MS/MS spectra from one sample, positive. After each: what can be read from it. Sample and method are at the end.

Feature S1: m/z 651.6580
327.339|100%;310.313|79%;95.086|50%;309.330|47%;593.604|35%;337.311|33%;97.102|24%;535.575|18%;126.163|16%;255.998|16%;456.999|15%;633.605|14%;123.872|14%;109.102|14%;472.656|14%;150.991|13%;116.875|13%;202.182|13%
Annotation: Small ions: 109.102 C8H13+, 97.102 C7H13+, 95.086 C7H11+. Formula: undetermined. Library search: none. RT = 4131 s

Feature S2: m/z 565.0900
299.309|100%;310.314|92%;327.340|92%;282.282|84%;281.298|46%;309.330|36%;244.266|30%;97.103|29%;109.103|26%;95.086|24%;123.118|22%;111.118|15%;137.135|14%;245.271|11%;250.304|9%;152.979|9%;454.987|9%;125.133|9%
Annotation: Small ions: 123.118 C9H15+, 111.118 C8H15+, 109.103 C8H13+, 97.103 C7H13+, 95.086 C7H11+. Formula: undetermined. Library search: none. RT = 4153 s

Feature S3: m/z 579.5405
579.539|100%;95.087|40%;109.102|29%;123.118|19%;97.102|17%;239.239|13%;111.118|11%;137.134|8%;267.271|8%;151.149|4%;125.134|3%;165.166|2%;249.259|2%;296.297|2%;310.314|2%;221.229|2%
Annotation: Small ions: 165.166 C12H21+, 151.149 C11H19+, 137.134 C10H17+, 125.134 C9H17+, 123.118 C9H15+, 111.118 C8H15+, 109.102 C8H13+, 97.102 C7H13+, 95.087 C7H11+. Formula: undetermined. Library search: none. RT = 4154 s

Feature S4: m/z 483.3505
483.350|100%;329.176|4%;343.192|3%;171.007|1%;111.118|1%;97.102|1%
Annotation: Small ions: 111.118 C8H15+, 97.102 C7H13+. Formula: undetermined. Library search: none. RT = 4173 s

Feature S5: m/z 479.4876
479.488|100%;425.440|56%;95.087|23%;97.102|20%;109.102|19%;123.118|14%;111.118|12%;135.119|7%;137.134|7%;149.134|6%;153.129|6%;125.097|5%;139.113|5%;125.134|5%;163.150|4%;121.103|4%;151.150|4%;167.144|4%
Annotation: Small ions: 163.150 C12H19+, 153.129 C10H17O+, 151.150 C11H19+, 149.134 C11H17+, 139.113 C9H15O+, 137.134 C10H17+, 135.119 C10H15+, 125.134 C9H17+, 125.097 C8H13O+, 123.118 C9H15+, 121.103 C9H13+, 111.118 C8H15+, 109.102 C8H13+, 97.102 C7H13+, 95.087 C7H11+. Formula: undetermined. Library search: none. RT = 4182 s

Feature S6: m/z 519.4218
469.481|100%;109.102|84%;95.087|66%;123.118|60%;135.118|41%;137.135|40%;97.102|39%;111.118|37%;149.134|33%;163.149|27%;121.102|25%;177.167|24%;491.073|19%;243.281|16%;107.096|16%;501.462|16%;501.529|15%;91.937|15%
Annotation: Small ions: 149.134 C11H17+, 135.118 C10H15+, 123.118 C9H15+, 111.118 C8H15+, 109.102 C8H13+, 97.102 C7H13+, 95.087 C7H11+. Formula: undetermined. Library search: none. RT = 4203 s

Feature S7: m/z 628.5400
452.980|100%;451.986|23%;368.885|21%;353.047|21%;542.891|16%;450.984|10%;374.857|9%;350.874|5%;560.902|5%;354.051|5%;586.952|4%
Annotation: Reads as inorganic or metal-containing ion. Estimated probability 0.80. RT = 4229 s

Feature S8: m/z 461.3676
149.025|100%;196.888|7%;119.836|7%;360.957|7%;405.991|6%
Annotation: Formula candidates: C26H53O4S+ 0.16. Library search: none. RT = 4231 s

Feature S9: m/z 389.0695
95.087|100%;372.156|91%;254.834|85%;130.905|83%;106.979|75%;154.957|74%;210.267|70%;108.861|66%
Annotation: Reads as inorganic or metal-containing ion. Estimated probability 0.65. RT = 4237 s

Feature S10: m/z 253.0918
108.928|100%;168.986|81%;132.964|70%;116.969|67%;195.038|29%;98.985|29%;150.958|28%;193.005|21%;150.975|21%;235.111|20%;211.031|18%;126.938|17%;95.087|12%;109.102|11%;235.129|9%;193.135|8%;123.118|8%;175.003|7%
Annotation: Small ions: 123.118 C9H15+, 109.102 C8H13+, 95.087 C7H11+. Formula: undetermined. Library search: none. RT = 4240 s

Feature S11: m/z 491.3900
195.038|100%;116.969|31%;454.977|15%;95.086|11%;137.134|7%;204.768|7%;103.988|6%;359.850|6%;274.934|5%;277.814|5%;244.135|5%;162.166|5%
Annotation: Small ions: 137.134 C10H17+, 95.086 C7H11+. Formula: undetermined. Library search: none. RT = 4242 s

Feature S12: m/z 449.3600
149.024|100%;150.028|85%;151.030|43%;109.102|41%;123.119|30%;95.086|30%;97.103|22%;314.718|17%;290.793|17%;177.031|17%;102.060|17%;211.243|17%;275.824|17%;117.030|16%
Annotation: Small ions: 149.024 C8H5O3+, 123.119 C9H15+, 109.102 C8H13+, 95.086 C7H11+. Formula: undetermined. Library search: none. RT = 4264 s

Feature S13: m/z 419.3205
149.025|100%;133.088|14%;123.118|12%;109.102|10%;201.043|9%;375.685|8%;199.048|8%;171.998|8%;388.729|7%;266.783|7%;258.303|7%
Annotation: Small ions: 133.088 C6H13O3+, 123.118 C9H15+. Formula candidates: C23H47O4S+ 0.32. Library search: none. RT = 4271 s

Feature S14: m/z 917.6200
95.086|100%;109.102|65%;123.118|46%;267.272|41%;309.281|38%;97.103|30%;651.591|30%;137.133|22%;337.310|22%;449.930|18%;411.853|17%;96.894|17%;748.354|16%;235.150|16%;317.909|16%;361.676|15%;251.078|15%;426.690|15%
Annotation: Small ions: 123.118 C9H15+, 109.102 C8H13+, 97.103 C7H13+, 95.086 C7H11+. Formula: undetermined. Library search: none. RT = 4272 s

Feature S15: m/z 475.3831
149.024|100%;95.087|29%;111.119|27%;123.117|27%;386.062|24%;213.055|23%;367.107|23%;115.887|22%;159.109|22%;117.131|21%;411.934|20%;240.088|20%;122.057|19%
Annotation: Small ions: 149.024 C8H5O3+, 111.119 C8H15+, 95.087 C7H11+. Formula candidates: C27H55O4S+ 0.12. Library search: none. RT = 4275 s

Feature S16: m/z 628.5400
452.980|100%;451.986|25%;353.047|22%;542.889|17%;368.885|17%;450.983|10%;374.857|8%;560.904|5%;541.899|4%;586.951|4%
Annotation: Reads as inorganic or metal-containing ion. Estimated probability 0.80. RT = 4288 s

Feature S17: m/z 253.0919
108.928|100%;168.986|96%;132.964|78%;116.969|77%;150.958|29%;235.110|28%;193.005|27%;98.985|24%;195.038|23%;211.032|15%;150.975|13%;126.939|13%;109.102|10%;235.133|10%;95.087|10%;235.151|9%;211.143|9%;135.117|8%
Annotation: Small ions: 109.102 C8H13+, 95.087 C7H11+. Formula: undetermined. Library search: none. RT = 4304 s

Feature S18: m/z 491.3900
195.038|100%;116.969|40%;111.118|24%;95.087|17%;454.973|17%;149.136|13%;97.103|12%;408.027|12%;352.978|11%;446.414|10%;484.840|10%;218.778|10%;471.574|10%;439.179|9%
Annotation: Small ions: 111.118 C8H15+, 95.087 C7H11+. Formula: undetermined. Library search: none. RT = 4308 s

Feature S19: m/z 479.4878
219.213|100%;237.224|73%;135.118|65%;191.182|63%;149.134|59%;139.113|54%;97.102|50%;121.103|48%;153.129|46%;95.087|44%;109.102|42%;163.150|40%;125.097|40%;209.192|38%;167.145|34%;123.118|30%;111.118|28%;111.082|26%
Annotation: Small ions: 167.145 C11H19O+, 163.150 C12H19+, 153.129 C10H17O+, 149.134 C11H17+, 139.113 C9H15O+, 135.118 C10H15+, 125.097 C8H13O+, 123.118 C9H15+, 121.103 C9H13+, 111.118 C8H15+, 111.082 C7H11O+, 109.102 C8H13+, 97.102 C7H13+, 95.087 C7H11+. Formula: undetermined. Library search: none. RT = 4319 s

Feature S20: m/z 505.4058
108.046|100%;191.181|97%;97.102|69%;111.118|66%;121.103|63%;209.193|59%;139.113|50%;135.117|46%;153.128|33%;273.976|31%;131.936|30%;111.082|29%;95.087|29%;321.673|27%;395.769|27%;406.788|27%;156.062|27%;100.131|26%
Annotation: Small ions: 139.113 C9H15O+, 111.118 C8H15+, 111.082 C7H11O+, 108.046 C6H6NO+, 97.102 C7H13+, 95.087 C7H11+. Formula: undetermined. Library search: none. RT = 4325 s

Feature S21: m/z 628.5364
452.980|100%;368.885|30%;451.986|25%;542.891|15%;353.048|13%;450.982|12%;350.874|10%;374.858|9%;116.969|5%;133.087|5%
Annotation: Reads as inorganic or metal-containing ion. Estimated probability 0.80. RT = 4352 s

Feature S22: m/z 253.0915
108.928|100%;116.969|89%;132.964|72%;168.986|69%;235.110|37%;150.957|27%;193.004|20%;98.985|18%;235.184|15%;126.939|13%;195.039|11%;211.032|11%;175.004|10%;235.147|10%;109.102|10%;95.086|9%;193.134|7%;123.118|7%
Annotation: Small ions: 123.118 C9H15+, 109.102 C8H13+, 95.086 C7H11+. Formula: undetermined. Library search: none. RT = 4368 s

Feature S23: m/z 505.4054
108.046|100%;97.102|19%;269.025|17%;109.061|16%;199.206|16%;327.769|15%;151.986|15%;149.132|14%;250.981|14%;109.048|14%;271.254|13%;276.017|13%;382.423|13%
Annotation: Small ions: 108.046 C6H6NO+, 97.102 C7H13+. Formula: undetermined. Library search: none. RT = 4389 s

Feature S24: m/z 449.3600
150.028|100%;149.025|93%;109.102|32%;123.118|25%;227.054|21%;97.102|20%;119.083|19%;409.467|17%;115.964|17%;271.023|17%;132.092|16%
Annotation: Small ions: 149.025 C8H5O3+, 119.083 C4H11N2O2+, 109.102 C8H13+, 97.102 C7H13+. Formula: undetermined. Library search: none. RT = 4390 s

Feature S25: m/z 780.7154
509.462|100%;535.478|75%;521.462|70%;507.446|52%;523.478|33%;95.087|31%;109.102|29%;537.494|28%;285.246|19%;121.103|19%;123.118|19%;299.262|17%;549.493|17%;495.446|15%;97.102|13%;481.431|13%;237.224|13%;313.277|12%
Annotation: Small ions: 123.118 C9H15+, 121.103 C9H13+, 109.102 C8H13+, 97.102 C7H13+, 95.087 C7H11+. Formula: undetermined. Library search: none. RT = 4396 s

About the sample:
Source: Mus musculus
Instrument: LTQ Orbitrap Velos
Preparation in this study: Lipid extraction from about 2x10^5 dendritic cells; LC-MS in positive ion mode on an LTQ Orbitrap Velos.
Run details: treatment: West Nile virus wild type (WNV-NY); time: 8 h; material: dendritic cells; method: lipidomics, positive mode, LTQ Orbitrap Velos
Project: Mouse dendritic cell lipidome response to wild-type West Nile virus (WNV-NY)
